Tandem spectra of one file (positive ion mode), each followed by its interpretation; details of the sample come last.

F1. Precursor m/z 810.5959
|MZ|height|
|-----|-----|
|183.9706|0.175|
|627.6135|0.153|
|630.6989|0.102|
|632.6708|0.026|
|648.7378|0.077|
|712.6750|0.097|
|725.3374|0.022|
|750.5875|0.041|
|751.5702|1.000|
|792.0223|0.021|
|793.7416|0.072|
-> Composition C46H85NO8P+; not identified further. A better scan would help confirm this. RT 4977 s.

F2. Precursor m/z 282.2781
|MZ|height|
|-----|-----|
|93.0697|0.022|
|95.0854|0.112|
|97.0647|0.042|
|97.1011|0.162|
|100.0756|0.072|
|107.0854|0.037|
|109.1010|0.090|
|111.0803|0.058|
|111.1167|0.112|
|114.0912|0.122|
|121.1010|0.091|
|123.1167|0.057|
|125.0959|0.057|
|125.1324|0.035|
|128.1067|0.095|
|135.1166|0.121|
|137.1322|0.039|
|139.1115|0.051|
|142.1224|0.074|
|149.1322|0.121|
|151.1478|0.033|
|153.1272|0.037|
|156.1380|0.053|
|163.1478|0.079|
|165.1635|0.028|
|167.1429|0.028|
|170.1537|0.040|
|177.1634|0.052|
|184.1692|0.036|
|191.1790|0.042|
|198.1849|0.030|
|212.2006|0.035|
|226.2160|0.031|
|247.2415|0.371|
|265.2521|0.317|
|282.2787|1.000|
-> A weak lead: FA 18:1 amide, C18H35NO, [M+H]+. (p = 0.53). RT 4971 s.
Peak assignments: 282.2787 precursor | 265.2521 C18H33O+ (loss of NH3) | 247.2415 C18H31+ (loss of H2O + NH3) | 226.2160 C14H28NO+ (loss of C4H8) | 212.2006 C13H26NO+ (loss of C5H10) | 198.1849 C12H24NO+ (loss of C6H12) | 184.1692 C11H22NO+ (loss of C7H14) | 170.1537 C10H20NO+ (loss of C8H16) | 167.1429 C11H19O+ (loss of C7H17N) | 165.1635 C12H21+ (loss of C6H15NO) | 156.1380 C9H18NO+ (loss of C9H18) | 153.1272 C10H17O+ (loss of C8H19N) | 151.1478 C11H19+ (loss of C7H17NO) | 149.1322 C11H17+ (loss of C7H19NO) | 142.1224 C8H16NO+ (loss of C10H20) | 139.1115 C9H15O+ (loss of C9H21N) | 137.1322 C10H17+ (loss of C8H19NO) | 135.1166 C10H15+ (loss of C8H21NO) | 128.1067 C7H14NO+ (loss of C11H22) | 125.1324 C9H17+ (loss of C9H19NO) | 125.0959 C8H13O+ (loss of C10H23N) | 123.1167 C9H15+ (loss of C9H21NO) | 121.1010 C9H13+ (loss of C9H23NO) | 114.0912 C6H12NO+ (loss of C12H24) | 111.1167 C8H15+ (loss of C10H21NO) | 111.0803 C7H11O+ (loss of C11H25N) | 109.1010 C8H13+ (loss of C10H23NO) | 107.0854 C8H11+ (loss of C10H25NO) | 100.0756 C5H10NO+ (loss of C13H26) | 97.1011 C7H13+ (loss of C11H23NO) | 97.0647 C6H9O+ (loss of C12H27N) | 95.0854 C7H11+ (loss of C11H25NO) | 93.0697 C7H9+ (loss of C11H27NO)

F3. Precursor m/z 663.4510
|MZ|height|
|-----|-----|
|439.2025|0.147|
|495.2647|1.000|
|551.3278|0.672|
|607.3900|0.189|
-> [M+H]+ of C42H63O4P, probably Tris(2,4-di-tert-butylphenyl)phosphate, CC(C)(C)c1ccc(OP(=O)(Oc2ccc(C(C)(C)C)cc2C(C)(C)C)Oc2ccc(C(C)(C)C)cc2C(C)(C)C)c(C(C)(C)C)c1. (p = 0.80). RT 4953 s.
Peak assignments: 607.3900 C38H56O4P+ (loss of C4H8) | 551.3278 C34H48O4P+ (loss of C8H16) | 495.2647 C30H40O4P+ (loss of C12H24) | 439.2025 C26H32O4P+
Candidates for C42H63O4P [M+H]+, with the chance of each: Tris(2,4-di-tert-butylphenyl)phosphate, CC(C)(C)c1ccc(OP(=O)(Oc2ccc(C(C)(C)C)cc2C(C)(C)C)Oc2ccc(C(C)(C)C)cc2C(C)(C)C)c(C(C)(C)C)c1 0.80 | tris(3,5-ditert-butylphenyl) phosphate, CC(C)(C)c1cc(OP(=O)(Oc2cc(C(C)(C)C)cc(C(C)(C)C)c2)Oc2cc(C(C)(C)C)cc(C(C)(C)C)c2)cc(C(C)(C)C)c1 0.04 | none of these 0.16

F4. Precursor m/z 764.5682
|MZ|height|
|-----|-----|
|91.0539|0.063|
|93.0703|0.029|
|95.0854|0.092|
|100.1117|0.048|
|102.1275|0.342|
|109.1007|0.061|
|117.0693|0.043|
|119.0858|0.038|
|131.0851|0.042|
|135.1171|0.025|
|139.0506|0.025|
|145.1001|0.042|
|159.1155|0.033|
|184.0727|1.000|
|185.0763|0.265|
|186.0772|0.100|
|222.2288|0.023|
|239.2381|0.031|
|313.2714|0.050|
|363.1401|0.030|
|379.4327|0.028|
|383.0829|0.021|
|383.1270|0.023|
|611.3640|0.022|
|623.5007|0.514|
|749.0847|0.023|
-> Small ions: 109.1007 C8H13+, 102.1275 C6H16N+, 95.0854 C7H11+, 91.0539 C7H7+. No confident formula. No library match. RT 4949 s.

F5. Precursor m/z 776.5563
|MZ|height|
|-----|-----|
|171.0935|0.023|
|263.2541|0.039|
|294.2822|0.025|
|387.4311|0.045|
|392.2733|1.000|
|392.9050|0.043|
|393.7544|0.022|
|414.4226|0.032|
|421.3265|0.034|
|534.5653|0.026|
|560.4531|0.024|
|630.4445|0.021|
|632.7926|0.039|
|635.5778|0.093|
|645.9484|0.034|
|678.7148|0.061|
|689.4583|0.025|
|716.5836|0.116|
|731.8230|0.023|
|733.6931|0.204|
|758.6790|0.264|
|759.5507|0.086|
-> Best ion formula, uncertain: C45H79NO7P+. A better scan would help confirm this. RT 4970 s.

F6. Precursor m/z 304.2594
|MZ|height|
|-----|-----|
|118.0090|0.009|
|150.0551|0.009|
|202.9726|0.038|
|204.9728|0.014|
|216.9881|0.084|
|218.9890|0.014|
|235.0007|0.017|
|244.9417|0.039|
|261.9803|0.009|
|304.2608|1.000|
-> Composition C18H35NNaO+; not identified further. This ion alone may not settle the call. RT 4951 s.

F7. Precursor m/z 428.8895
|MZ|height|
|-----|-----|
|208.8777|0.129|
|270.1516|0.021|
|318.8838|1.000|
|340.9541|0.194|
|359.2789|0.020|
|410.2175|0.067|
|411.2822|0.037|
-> Composition C9H16Cl6O4P+; not identified further. A better scan would help confirm this. RT 4951 s.

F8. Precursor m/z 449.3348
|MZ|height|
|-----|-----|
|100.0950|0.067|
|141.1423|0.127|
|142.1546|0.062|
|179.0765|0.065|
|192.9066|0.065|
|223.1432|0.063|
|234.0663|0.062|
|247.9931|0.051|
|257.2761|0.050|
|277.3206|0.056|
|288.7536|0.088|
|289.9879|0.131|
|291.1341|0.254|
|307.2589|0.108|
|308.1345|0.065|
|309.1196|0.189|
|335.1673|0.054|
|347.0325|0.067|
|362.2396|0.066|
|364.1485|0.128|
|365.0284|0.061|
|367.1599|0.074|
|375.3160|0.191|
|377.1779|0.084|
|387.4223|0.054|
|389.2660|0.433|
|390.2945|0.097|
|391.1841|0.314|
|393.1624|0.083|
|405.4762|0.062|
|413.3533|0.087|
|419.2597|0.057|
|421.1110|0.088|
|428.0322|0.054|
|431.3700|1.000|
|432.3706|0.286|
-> Best ion formula, uncertain: C26H45N2O4+. A better scan would help confirm this. RT 4963 s.

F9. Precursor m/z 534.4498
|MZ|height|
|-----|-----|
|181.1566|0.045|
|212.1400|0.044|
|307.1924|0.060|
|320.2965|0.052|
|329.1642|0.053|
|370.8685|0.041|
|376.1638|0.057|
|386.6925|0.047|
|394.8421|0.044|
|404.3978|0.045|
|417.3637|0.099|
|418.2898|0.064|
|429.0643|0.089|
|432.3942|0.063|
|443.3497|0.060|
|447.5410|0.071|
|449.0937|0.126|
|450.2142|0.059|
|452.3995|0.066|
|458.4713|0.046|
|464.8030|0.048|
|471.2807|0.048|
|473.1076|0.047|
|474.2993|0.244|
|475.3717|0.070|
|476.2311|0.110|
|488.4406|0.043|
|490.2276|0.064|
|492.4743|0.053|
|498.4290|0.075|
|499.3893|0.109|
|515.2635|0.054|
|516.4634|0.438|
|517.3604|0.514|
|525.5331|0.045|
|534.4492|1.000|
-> Best ion formula, uncertain: C33H60NO4+. A better scan would help confirm this. RT 4967 s.

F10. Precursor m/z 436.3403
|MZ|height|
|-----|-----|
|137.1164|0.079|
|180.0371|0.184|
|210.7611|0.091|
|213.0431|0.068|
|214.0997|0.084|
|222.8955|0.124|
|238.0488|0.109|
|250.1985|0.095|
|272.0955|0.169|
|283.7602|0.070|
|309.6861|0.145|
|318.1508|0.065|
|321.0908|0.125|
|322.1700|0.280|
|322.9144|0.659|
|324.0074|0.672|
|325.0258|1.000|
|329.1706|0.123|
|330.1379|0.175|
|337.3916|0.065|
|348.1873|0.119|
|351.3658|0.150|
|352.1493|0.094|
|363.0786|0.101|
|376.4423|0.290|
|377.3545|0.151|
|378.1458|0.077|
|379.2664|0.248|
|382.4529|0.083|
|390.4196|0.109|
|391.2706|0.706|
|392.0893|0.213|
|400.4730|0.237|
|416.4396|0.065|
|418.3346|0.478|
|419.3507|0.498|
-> Best ion formula, uncertain: C26H46NO4+. Some main peaks are unassigned, so the spectrum may be mixed. RT 4974 s.

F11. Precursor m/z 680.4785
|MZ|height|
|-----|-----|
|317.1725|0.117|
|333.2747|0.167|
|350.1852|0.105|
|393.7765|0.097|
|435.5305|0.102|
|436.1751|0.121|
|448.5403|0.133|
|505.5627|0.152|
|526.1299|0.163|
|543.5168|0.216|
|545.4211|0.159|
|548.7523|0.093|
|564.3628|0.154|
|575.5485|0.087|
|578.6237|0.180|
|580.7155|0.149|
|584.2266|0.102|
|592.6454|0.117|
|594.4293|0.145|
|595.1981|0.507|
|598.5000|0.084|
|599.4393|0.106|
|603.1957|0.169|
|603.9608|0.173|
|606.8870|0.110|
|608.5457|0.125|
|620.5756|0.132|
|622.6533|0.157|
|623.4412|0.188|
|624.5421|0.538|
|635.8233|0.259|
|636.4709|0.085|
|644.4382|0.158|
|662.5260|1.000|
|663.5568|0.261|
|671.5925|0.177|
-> Best ion formula, uncertain: C42H67NO4P+. This ion alone may not settle the call. RT 4957 s.

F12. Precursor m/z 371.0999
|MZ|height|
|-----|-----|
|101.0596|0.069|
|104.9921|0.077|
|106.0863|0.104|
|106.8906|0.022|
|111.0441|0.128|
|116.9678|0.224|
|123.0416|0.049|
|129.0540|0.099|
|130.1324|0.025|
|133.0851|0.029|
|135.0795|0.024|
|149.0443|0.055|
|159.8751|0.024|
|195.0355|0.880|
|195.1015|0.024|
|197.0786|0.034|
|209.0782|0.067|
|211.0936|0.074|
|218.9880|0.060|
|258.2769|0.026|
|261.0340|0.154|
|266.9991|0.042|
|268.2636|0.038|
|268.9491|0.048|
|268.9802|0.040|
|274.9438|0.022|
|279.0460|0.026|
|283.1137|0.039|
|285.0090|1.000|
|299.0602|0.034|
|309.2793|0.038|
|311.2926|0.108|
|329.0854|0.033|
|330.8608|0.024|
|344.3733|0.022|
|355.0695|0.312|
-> Reads as siloxane background ion. A better scan would help confirm this. (p = 0.93). RT 4959 s.

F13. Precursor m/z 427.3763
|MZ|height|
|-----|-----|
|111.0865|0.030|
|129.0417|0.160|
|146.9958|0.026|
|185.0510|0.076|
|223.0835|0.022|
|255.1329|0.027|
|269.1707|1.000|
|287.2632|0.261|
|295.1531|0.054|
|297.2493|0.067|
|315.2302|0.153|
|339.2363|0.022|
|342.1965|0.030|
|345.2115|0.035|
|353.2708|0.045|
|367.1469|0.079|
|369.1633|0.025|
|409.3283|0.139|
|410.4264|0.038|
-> Composition C26H51O4+; not identified further. A better scan would help confirm this. Some main peaks are unassigned, so the spectrum may be mixed. RT 4961 s.

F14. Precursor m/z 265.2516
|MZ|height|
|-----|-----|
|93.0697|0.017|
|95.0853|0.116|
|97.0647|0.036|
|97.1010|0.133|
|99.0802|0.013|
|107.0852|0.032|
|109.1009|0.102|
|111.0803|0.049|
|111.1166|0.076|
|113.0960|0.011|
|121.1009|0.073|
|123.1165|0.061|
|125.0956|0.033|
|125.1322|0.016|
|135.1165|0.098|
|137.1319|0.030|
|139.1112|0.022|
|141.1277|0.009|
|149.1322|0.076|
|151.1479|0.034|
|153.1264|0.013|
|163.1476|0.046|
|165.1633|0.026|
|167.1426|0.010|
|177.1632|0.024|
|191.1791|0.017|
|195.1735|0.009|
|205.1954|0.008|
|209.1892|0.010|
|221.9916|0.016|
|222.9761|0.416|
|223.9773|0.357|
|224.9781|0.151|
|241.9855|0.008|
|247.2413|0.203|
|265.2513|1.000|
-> Composition C18H33O+; not identified further. Class: Fatty Acyls. (p = 1.00). RT 4968 s.
Peak assignments: 265.2513 precursor | 247.2413 C18H31+ (loss of H2O) | 191.1791 C14H23+ (loss of C4H10O) | 177.1632 C13H21+ (loss of C5H12O) | 165.1633 C12H21+ (loss of C6H12O) | 163.1476 C12H19+ (loss of C6H14O) | 151.1479 C11H19+ (loss of C7H14O) | 149.1322 C11H17+ (loss of C7H16O) | 139.1112 C9H15O+ (loss of C9H18) | 137.1319 C10H17+ (loss of C8H16O) | 135.1165 C10H15+ (loss of C8H18O) | 125.0956 C8H13O+ (loss of C10H20) | 123.1165 C9H15+ (loss of C9H18O) | 121.1009 C9H13+ (loss of C9H20O) | 111.1166 C8H15+ (loss of C10H18O) | 111.0803 C7H11O+ (loss of C11H22) | 109.1009 C8H13+ (loss of C10H20O) | 107.0852 C8H11+ (loss of C10H22O) | 97.1010 C7H13+ (loss of C11H20O) | 97.0647 C6H9O+ (loss of C12H24) | 95.0853 C7H11+ (loss of C11H22O) | 93.0697 C7H9+ (loss of C11H24O)

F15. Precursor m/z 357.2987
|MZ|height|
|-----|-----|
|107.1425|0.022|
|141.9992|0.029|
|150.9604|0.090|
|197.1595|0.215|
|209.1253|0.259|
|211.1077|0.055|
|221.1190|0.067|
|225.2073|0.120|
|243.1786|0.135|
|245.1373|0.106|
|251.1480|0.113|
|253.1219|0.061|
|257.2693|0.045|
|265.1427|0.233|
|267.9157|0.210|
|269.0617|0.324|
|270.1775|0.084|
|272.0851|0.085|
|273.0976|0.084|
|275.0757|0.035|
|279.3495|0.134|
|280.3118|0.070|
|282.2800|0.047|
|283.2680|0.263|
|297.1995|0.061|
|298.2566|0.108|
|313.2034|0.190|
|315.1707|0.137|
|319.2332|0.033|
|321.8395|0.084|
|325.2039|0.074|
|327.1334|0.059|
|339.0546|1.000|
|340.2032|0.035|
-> Best ion formula, uncertain: C21H41O4+. A better scan would help confirm this. RT 4959 s.

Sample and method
Organism: Mus musculus
MS platform: LTQ Orbitrap Velos
This injection: strain: C57BL/6J; time: 6 days; material: brain cortex; method: LC-MS/MS lipidomics, positive mode, C18 150 mm; treatment: mock (PBS); extract: MPLEx chloroform/methanol, lipid phase
Data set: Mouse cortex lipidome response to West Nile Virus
